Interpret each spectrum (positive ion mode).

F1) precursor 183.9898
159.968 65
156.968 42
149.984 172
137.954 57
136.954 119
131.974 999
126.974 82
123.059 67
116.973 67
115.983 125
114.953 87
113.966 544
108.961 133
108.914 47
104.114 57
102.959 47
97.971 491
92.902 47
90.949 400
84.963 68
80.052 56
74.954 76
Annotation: Likely inorganic or metal-containing ion. Estimated probability 0.80. It comes off at 1.4 min.

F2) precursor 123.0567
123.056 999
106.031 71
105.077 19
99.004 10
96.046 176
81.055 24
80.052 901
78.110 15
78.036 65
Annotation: Tentative composition C6H7N2O+. A better scan would help confirm this. It comes off at 1.3 min.

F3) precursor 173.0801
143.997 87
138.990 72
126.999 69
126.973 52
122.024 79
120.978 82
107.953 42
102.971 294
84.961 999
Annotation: Likely inorganic or metal-containing ion. A better scan would help confirm this. Estimated probability 0.78. It comes off at 1.6 min.

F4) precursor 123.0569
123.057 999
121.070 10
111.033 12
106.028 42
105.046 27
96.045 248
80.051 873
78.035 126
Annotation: Mass differences fit HCN to 96.045, HNCO to 80.051, CH3NO to 78.035. No formula scored well. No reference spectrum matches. It comes off at 1.3 min.

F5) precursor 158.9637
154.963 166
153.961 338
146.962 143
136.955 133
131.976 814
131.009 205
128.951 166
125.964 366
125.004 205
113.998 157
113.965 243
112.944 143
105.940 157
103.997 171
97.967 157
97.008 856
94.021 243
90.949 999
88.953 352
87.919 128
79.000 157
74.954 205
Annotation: Likely inorganic or metal-containing ion. A better scan would help confirm this. Estimated probability 0.78. It comes off at 1.6 min.

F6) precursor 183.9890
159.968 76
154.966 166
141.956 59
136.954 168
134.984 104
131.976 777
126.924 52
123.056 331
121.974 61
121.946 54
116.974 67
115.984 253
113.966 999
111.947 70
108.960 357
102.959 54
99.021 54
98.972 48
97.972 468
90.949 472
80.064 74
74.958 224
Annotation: Likely inorganic or metal-containing ion. Estimated probability 0.80. It comes off at 1.4 min.

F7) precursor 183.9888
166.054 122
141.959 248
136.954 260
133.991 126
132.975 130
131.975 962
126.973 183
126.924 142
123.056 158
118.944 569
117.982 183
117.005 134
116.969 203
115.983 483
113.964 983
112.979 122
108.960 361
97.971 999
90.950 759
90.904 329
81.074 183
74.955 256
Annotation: Likely inorganic or metal-containing ion. Estimated probability 0.80. It comes off at 1.6 min.

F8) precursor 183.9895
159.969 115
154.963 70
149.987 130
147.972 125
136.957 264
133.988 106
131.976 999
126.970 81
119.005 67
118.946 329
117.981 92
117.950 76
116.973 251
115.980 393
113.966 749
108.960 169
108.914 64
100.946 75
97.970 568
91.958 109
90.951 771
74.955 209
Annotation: Likely inorganic or metal-containing ion. Estimated probability 0.80. It comes off at 1.5 min.

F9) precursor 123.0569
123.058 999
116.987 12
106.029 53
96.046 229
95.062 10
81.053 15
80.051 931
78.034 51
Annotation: Mass differences fit HCN to 96.046, HNCO to 80.051. No formula scored well. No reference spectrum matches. It comes off at 1.5 min.

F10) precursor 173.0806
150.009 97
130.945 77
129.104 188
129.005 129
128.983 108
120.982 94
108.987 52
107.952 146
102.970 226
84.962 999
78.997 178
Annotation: Likely inorganic or metal-containing ion. Estimated probability 0.80. It comes off at 1.6 min.

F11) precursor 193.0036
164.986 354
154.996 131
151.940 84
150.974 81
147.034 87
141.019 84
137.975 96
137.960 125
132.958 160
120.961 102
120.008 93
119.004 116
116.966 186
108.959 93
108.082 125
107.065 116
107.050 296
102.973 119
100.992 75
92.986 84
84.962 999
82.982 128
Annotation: Mass differences fit C2H2O3 to 119.004. No formula scored well. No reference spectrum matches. It comes off at 1.5 min.

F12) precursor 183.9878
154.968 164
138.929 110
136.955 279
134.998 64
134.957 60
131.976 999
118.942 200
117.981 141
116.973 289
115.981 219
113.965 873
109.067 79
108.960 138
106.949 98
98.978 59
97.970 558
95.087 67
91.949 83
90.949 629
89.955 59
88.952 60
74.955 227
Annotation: Likely inorganic or metal-containing ion. Estimated probability 0.80. It comes off at 1.4 min.

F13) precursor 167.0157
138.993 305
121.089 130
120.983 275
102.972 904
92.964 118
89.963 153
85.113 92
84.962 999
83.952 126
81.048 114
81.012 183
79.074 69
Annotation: Likely inorganic or metal-containing ion. Estimated probability 0.80. It comes off at 1.6 min.

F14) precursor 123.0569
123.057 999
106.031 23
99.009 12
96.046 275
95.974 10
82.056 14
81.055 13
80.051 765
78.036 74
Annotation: Mass differences fit HCN to 96.046, HNCO to 80.051. No formula scored well. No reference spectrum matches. It comes off at 1.6 min.

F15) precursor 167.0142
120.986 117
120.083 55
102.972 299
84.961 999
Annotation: Likely inorganic or metal-containing ion. Estimated probability 0.80. It comes off at 1.4 min.

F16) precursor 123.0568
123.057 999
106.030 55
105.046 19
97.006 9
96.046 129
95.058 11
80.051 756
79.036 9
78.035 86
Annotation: Mass differences fit HCN to 96.046, HNCO to 80.051, CH3NO to 78.035. No formula scored well. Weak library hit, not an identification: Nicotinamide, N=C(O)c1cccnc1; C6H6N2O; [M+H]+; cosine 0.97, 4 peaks. It comes off at 1.3 min.

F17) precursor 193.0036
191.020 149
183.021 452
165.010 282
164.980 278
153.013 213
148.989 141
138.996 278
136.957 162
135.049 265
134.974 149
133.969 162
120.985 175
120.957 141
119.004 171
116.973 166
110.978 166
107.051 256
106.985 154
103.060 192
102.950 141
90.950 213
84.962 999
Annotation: Mass differences fit CO to 165.010, C2H2O3 to 119.004. No formula scored well. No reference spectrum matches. It comes off at 1.5 min.

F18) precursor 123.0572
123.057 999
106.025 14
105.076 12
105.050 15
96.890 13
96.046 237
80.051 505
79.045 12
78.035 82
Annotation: Mass differences fit HCN to 96.046, HNCO to 80.051, CH3NO to 78.035. No formula scored well. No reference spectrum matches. It comes off at 1.6 min.

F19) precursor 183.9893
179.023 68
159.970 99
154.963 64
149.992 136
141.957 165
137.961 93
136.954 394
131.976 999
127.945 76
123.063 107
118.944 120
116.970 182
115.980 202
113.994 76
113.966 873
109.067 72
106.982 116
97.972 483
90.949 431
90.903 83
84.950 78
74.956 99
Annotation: Likely inorganic or metal-containing ion. Estimated probability 0.80. It comes off at 1.4 min.

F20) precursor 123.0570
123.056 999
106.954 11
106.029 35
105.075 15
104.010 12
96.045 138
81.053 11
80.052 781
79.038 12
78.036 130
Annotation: Mass differences fit HCN to 96.045, HNCO to 80.052, CH3NO to 78.036. No formula scored well. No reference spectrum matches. It comes off at 1.6 min.

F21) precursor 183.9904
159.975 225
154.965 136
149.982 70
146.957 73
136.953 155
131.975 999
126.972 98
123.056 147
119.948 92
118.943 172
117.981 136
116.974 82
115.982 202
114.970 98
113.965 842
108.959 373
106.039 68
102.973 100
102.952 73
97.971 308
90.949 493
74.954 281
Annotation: Likely inorganic or metal-containing ion. Estimated probability 0.80. It comes off at 1.3 min.

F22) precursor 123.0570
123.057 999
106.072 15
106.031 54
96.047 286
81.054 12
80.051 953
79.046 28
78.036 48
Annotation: Mass differences fit HCN to 96.047, HNCO to 80.051. No formula scored well. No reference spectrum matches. It comes off at 1.5 min.

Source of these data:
MS platform: maXis
This injection: run type: pooled QC
Project: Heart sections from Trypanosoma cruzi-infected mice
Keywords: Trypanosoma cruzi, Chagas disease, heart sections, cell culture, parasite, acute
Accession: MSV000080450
